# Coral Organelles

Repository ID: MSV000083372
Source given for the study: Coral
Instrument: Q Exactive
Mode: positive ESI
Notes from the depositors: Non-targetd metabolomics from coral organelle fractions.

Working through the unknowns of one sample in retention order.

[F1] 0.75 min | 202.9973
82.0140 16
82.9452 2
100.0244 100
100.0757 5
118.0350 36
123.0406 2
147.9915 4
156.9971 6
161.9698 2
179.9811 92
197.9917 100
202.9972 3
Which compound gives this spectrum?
Likely magnesium adduct ion: MgC4H7N2O4S+. Confidence 0.50.

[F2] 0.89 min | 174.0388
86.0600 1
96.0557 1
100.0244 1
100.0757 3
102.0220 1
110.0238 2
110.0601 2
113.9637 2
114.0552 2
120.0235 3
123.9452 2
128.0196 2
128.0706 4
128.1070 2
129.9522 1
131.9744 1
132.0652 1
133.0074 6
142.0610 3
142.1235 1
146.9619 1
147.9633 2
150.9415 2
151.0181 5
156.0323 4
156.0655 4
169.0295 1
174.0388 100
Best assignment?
Composition C5H5N5NaO+; not identified further. This ion alone may not settle the call.

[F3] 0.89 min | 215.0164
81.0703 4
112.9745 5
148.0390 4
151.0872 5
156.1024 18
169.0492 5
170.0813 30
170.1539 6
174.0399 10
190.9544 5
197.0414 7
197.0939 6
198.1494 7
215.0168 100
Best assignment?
No confident match or formula.

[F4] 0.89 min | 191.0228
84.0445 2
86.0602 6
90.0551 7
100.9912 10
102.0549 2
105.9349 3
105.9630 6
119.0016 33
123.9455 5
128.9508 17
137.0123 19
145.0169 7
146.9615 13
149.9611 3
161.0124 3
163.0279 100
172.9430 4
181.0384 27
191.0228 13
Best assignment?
Reads as metal adduct ion. Confidence 0.63.

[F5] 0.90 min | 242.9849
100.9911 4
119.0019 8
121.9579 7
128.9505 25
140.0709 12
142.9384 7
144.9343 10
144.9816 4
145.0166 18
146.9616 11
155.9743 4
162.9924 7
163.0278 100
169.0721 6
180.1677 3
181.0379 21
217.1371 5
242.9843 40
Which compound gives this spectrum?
Losses from the precursor: SO3 to 163.0278.

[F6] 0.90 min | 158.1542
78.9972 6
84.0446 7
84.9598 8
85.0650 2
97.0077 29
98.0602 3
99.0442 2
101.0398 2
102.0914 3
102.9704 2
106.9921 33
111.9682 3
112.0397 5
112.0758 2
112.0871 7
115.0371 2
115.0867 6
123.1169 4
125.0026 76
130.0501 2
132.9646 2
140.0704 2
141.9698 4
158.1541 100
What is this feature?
Tentative composition C9H20NO+. The call may need more than this one scan. Some main peaks are unassigned, so the spectrum may be mixed.

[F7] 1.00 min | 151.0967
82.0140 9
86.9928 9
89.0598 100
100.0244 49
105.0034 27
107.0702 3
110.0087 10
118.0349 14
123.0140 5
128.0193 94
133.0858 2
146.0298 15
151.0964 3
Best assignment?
[M+H]+ of C6H14O4, probably Triethylene glycol, OCCOCCOCCO. Some main peaks are unassigned, so the spectrum may be mixed.

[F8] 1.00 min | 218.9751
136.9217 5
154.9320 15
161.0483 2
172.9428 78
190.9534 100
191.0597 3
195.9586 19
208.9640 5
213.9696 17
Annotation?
Reads as inorganic or metal-containing ion. Confidence 0.80.

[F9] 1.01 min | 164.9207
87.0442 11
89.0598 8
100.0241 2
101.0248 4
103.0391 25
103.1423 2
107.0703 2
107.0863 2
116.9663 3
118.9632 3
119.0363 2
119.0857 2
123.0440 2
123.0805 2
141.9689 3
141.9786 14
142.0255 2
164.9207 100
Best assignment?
Not annotated.

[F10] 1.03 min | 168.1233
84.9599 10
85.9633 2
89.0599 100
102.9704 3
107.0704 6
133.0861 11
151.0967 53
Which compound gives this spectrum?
Peaks explained: 151.0967 C6H15O4+, 133.0861 C6H13O3+, 89.0599 C4H9O2+. [M+NH4]+ of C6H14O4, probably Triethylene glycol, OCCOCCOCCO. Confidence 0.81.
Candidates for C6H14O4 [M+NH4]+, with the chance of each: Triethylene glycol, OCCOCCOCCO: 0.81; none of these: 0.19

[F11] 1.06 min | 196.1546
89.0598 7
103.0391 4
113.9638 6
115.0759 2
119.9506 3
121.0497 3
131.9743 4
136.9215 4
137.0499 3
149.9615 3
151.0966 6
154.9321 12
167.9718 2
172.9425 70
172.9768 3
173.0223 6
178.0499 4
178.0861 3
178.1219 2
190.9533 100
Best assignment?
Reads as inorganic or metal-containing ion. Confidence 0.80.

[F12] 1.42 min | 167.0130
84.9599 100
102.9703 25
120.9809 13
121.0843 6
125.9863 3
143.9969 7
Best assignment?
Reads as inorganic or metal-containing ion. Confidence 0.80.

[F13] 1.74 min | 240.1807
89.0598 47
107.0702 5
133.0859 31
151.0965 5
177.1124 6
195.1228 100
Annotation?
Main product ions: 195.1228 C8H19O5+, 177.1124 C8H17O4+, 89.0598 C4H9O2+. [M+NH4]+ of C10H22O5, probably 3,6,9,12-Tetraoxatetradecan-1-ol, CCOCCOCCOCCOCCO. Confidence 0.73.
Candidates for C10H22O5 [M+NH4]+, with the chance of each: 3,6,9,12-Tetraoxatetradecan-1-ol, CCOCCOCCOCCOCCO: 0.73; none of these: 0.27

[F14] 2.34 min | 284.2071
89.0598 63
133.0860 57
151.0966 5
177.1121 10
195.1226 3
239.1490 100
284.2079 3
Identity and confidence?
Main product ions: 239.1490 C10H23O6+, 151.0966 C6H15O4+, 133.0860 C6H13O3+, 89.0598 C4H9O2+. [M+NH4]+ of C12H26O6; best candidate, uncertain: 3,6,9,12,15-Pentaoxaheptadecan-1-ol, CCOCCOCCOCCOCCOCCO. Likely class: Organooxygen compounds. Confidence 0.55.
Candidates for C12H26O6 [M+NH4]+, with the chance of each: 3,6,9,12,15-Pentaoxaheptadecan-1-ol, CCOCCOCCOCCOCCOCCO: 0.55; none of these: 0.45

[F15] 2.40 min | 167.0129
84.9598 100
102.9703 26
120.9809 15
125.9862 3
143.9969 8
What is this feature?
Reads as inorganic or metal-containing ion. Confidence 0.80.

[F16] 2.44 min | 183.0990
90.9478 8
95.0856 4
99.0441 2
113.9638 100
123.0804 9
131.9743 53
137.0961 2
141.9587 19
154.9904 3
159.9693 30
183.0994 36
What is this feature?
Tentative composition C6H11N6O+. The call may need more than this one scan. Some main peaks are unassigned, so the spectrum may be mixed.

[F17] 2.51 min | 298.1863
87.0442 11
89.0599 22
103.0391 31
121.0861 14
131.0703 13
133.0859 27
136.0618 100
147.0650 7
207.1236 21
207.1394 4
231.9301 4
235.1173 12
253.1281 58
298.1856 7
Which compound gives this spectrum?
Tentative composition C12H28NO7+. The call may need more than this one scan. Confidence 0.77.
Candidates for C12H24O7 [M+NH4]+, with the chance of each: O=CCOCCOCCOCCOCCOCCO: 0.09; 1,4,7,10,13,16-hexaoxacyclooctadecan-2-ol, OC1COCCOCCOCCOCCOCCO1: 0.05; CCOC(=O)COCCOCCOCCOCCO: 0.03; none of these: 0.83

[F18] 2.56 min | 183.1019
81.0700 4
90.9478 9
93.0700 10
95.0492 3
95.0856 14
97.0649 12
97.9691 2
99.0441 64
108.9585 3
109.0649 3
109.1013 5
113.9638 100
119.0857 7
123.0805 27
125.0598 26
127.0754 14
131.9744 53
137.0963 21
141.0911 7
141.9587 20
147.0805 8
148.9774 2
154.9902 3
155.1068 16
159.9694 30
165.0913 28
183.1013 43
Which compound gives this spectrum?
Tentative composition C10H15O3+. Confidence 0.81.

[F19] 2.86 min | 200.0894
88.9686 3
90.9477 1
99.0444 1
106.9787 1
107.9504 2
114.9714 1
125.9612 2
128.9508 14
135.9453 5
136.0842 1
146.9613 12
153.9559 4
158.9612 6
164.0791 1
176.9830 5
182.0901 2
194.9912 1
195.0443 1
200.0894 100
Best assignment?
Composition C7H15NNaO4+; not identified further. This ion alone may not settle the call.
